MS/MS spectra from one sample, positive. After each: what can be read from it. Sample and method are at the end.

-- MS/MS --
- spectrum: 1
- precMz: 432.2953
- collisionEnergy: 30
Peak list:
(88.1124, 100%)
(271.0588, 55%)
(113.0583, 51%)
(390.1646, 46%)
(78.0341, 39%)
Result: Ion formula probably C22H42NO7+. A better scan would help confirm this. The spectrum may be mixed. Eluted at 1604 s.

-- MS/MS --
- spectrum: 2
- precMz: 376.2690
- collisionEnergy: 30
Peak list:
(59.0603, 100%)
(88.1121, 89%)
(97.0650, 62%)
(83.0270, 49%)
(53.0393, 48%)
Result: Ion formula C19H38NO6+; adduct and structure open. A better scan would help confirm this. Estimated probability 0.91. The spectrum may be mixed. Eluted at 1604 s.
Peaks:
- m/z 97.0650 C6H9O+
- m/z 88.1121 C5H14N+
- m/z 53.0393 C4H5+

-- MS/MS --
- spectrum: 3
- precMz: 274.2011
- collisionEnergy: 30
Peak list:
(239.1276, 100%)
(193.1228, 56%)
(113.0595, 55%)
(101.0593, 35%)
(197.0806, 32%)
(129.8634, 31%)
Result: Ion formula probably C14H28NO4+. A better scan would help confirm this. The spectrum may be mixed. Eluted at 1604 s.

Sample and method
Species: Caenorhabditis elegans
Instrument: Thermo Orbitrap ID-X Tribrid
Study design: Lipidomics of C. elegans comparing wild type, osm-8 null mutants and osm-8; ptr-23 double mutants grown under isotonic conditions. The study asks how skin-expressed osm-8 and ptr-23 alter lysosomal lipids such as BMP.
Sample: method: positive mode lipidomics, C18; medium: NGM plates with OP50, 51 mM NaCl; genotype: osm-8(dr170) ptr-23(dr180) double mutant; material: whole worms (day 1 adults); time: day 1 adult
Dataset: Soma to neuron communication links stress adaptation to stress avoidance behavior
